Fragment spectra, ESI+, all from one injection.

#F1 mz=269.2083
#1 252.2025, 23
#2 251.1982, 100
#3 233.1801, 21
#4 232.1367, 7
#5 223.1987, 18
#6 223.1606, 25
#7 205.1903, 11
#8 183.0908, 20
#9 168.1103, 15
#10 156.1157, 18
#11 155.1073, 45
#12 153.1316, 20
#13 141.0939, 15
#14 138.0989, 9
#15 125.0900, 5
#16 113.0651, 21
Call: Ion formula probably C16H29O3+. This scan alone may not settle the call. Elutes at 549 s.

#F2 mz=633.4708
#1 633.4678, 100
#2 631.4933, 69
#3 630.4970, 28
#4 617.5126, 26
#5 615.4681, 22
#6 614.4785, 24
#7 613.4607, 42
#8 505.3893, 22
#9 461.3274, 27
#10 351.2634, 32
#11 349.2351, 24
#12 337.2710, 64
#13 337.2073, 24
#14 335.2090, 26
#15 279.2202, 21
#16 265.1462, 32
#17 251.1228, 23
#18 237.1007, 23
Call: No formula scored well. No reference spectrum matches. Elutes at 503 s.

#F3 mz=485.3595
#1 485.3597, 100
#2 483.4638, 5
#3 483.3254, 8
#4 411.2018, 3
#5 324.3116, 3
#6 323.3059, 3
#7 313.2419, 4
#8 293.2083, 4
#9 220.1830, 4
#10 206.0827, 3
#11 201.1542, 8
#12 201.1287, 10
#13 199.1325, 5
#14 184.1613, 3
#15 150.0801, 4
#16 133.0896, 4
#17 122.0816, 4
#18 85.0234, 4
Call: Ion formula probably C26H54KO5+. Another ion of the same compound would help confirm this. Elutes at 515 s.

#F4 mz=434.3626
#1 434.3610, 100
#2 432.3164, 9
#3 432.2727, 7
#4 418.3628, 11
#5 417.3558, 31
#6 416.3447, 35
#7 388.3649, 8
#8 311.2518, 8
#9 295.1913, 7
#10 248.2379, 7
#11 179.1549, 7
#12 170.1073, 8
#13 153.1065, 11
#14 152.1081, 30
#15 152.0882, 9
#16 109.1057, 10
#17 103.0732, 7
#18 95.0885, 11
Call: Ion formula probably C27H48NO3+. Elutes at 468 s.

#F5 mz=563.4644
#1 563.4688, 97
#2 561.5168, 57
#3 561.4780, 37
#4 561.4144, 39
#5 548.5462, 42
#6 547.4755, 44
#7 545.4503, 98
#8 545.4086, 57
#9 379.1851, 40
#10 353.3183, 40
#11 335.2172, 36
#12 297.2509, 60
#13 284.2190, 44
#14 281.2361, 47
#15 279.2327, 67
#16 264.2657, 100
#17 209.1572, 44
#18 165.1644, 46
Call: Ion formula probably C35H63O5+. Another ion of the same compound would help confirm this. Some main peaks are unassigned, so the spectrum may be mixed. Elutes at 529 s.

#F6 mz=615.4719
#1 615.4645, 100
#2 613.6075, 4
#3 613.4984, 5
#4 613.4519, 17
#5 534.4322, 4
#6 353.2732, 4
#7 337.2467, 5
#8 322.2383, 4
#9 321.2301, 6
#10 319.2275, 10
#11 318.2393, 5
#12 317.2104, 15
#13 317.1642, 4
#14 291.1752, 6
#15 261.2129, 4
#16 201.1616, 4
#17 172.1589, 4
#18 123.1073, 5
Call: Tentative formulas, best first: C37H63N2O5+ (score 0.15, explains 78%). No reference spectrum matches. Elutes at 518 s.

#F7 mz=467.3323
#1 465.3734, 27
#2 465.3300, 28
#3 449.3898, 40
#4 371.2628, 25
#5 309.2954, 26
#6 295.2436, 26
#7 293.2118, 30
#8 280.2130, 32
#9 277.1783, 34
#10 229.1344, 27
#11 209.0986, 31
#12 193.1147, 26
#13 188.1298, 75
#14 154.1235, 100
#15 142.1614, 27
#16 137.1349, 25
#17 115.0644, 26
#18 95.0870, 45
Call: By mass alone: 95.0870 C7H11+. No formula scored well. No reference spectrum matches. Elutes at 451 s.

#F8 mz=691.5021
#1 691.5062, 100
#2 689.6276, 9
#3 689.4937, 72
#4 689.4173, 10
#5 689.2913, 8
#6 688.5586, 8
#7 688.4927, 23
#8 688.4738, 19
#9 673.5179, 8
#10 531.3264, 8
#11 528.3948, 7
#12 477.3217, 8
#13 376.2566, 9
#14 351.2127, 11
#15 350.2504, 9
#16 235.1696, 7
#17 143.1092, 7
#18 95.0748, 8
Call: No formula scored well. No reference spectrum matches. Elutes at 509 s.

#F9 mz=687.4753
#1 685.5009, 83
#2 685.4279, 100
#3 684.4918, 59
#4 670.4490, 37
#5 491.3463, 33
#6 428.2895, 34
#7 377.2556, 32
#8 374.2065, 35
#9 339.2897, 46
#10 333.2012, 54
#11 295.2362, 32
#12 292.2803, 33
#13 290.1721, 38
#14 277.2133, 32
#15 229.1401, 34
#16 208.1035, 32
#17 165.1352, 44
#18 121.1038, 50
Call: Precursor loses NH3 to 670.4490. No formula scored well. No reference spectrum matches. Elutes at 480 s.

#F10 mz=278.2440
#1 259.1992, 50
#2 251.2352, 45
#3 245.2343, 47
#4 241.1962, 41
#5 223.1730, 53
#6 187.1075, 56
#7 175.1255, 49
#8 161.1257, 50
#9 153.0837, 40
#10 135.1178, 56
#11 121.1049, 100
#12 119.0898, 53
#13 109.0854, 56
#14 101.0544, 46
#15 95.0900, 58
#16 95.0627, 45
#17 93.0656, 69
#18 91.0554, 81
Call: Precursor loses HCN to 251.2352. No formula scored well. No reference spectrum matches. Elutes at 427 s.

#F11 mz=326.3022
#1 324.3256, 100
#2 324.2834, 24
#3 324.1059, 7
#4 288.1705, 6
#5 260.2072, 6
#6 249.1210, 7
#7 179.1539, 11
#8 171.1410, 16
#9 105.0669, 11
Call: Ion formula probably C20H40NO2+. This scan alone may not settle the call. Elutes at 509 s.

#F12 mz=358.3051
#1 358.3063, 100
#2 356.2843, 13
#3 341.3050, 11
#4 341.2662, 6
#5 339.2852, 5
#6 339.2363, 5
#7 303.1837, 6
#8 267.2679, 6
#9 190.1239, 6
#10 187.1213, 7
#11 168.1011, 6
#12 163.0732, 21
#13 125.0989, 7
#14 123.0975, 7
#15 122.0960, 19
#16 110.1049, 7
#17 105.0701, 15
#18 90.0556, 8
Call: Ion formula probably C24H40NO+. This scan alone may not settle the call. Elutes at 462 s.

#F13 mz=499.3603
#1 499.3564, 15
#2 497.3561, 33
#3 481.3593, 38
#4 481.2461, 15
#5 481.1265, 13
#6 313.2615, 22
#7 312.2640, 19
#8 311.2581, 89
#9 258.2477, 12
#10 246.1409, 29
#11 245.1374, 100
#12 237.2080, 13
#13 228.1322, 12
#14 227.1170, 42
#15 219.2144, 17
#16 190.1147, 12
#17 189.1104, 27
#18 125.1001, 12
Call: No formula scored well. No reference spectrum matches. Elutes at 443 s.

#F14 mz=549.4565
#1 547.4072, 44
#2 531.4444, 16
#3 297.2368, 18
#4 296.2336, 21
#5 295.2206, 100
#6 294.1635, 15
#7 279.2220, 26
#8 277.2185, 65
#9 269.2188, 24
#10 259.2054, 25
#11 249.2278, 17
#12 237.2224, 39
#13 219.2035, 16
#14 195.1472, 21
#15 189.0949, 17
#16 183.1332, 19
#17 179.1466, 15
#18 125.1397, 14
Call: Precursor loses H2O to 531.4444. No formula scored well. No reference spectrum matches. Elutes at 482 s.

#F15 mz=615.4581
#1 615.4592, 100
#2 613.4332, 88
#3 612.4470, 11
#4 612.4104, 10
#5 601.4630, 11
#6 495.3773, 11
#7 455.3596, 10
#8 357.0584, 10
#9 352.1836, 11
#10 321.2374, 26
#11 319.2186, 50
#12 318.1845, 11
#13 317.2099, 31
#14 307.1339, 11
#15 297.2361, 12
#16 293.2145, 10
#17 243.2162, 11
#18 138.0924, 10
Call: Ion formula probably C36H64NaO6+. Another ion of the same compound would help confirm this. Elutes at 500 s.

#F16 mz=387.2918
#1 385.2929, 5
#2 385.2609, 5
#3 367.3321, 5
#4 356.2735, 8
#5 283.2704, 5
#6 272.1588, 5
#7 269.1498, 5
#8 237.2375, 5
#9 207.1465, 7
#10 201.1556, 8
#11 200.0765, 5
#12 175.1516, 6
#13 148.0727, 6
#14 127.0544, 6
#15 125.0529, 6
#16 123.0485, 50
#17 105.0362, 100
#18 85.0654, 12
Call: Tentative formulas, best first: C22H43O3S+ (score 0.49, explains 46%). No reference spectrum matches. Elutes at 460 s.

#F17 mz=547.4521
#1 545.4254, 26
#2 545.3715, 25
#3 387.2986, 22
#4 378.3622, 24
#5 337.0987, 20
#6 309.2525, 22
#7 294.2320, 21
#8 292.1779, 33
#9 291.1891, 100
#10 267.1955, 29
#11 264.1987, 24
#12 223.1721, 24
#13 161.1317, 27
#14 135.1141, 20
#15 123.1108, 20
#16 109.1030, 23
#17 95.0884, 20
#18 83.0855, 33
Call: By mass alone: 109.1030 C8H13+, 83.0855 C6H11+. No formula scored well. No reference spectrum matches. Elutes at 549 s.

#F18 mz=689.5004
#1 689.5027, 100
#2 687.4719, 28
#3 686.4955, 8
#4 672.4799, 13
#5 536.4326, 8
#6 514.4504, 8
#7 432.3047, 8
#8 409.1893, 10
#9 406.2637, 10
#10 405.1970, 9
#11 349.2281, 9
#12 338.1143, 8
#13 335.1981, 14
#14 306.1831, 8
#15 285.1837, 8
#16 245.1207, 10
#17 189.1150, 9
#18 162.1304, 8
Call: Precursor loses NH3 to 672.4799. No formula scored well. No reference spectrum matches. Elutes at 498 s.

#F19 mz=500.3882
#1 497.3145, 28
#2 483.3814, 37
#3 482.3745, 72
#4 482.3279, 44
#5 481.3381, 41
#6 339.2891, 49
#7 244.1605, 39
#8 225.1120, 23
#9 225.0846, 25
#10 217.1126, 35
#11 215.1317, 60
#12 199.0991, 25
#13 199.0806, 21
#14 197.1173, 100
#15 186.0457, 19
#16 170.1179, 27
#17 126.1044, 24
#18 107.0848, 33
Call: Tentative formulas, best first: C28H55NO4P+ (score 0.88, explains 81%). If right, neutral C28H54NO4P, [M+H]+. Under C28H55NO4P+: assigned ions: 482.3745 C28H53NO3P+, 107.0848 C8H11+. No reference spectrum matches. Elutes at 452 s.

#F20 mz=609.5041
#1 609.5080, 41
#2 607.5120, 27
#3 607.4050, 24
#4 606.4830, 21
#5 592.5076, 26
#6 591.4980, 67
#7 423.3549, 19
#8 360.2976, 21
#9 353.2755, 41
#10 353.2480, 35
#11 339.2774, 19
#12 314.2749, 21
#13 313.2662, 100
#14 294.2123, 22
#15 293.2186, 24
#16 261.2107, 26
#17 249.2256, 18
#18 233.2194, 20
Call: Ion formula probably C37H69O6+. This scan alone may not settle the call. Some main peaks are unassigned, so the spectrum may be mixed. Elutes at 520 s.

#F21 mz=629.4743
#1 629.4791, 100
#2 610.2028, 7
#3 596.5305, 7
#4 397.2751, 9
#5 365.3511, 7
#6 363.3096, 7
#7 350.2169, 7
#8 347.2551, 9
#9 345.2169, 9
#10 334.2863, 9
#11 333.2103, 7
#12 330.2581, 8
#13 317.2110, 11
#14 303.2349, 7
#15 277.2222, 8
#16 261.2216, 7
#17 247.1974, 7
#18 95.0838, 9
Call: Ion formula probably C37H66NaO6+. Another ion of the same compound would help confirm this. Elutes at 562 s.

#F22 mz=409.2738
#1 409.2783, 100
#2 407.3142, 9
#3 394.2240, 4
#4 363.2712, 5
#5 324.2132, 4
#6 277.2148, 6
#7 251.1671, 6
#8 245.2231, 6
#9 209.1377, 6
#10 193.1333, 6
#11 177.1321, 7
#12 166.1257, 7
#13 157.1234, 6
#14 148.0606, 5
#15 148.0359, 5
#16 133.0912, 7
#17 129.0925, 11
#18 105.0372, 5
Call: Precursor loses CH2O2 to 363.2712. By mass alone: 129.0925 C7H13O2+. No formula scored well. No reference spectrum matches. Elutes at 461 s.

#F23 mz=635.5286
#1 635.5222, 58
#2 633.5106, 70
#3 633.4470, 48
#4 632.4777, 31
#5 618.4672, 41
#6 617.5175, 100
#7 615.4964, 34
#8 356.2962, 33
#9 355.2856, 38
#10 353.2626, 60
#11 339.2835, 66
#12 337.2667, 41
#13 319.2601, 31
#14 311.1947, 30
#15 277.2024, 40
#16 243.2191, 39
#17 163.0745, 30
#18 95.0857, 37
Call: Ion formula probably C39H71O6+. This scan alone may not settle the call. Some main peaks are unassigned, so the spectrum may be mixed. Elutes at 534 s.

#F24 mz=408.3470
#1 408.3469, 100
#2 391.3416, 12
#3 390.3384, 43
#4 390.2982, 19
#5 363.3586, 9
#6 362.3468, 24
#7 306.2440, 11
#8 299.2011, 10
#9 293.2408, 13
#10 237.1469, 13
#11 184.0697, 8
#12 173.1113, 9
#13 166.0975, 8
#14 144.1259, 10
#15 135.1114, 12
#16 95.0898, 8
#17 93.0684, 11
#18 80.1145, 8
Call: Ion formula probably C25H46NO3+. Elutes at 500 s.

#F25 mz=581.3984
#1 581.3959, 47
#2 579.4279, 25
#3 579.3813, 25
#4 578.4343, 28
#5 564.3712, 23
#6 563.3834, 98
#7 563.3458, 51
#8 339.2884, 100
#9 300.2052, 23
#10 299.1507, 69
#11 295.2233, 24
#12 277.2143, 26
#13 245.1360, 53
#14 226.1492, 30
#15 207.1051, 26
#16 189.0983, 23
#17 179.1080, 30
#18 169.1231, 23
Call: Precursor loses NH3 to 564.3712. No formula scored well. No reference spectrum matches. Elutes at 475 s.

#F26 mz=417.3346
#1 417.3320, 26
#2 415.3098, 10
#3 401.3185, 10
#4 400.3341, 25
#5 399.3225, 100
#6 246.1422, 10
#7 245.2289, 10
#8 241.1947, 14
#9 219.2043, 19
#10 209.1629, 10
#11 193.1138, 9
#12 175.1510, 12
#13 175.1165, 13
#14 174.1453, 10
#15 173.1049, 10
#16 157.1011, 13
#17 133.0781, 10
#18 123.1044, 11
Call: Ion formula probably C27H45O3+. Elutes at 434 s.
Annotated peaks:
- m/z 157.1011 C12H13+
- m/z 241.1947 C18H25+
- m/z 245.2289 C18H29+
- m/z 399.3225 C27H43O2+ (loss of H2O)
- m/z 417.3320 precursor
Structure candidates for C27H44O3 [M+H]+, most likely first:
- 7-keto-25-hydroxycholesterol, CC(CCCC(C)(C)O)C1CCC2C3C(=O)C=C4CC(O)CCC4(C)C3CCC12C (0.06)
- 3beta,26-dihydroxycholest-5-en-7-one, CC(CO)CCCC(C)C1CCC2C3C(=O)C=C4CC(O)CCC4(C)C3CCC12C (0.04)
- something else (0.90)

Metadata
Organism or sample type: Homo sapiens
Mass spectrometer: maXis
Sample metadata: material: skin swab; treatment: decomposition of donor body outdoors; clinical group: deceased; method: reverse phase C18, positive ESI, maXis II; extract: 80% methanol
Data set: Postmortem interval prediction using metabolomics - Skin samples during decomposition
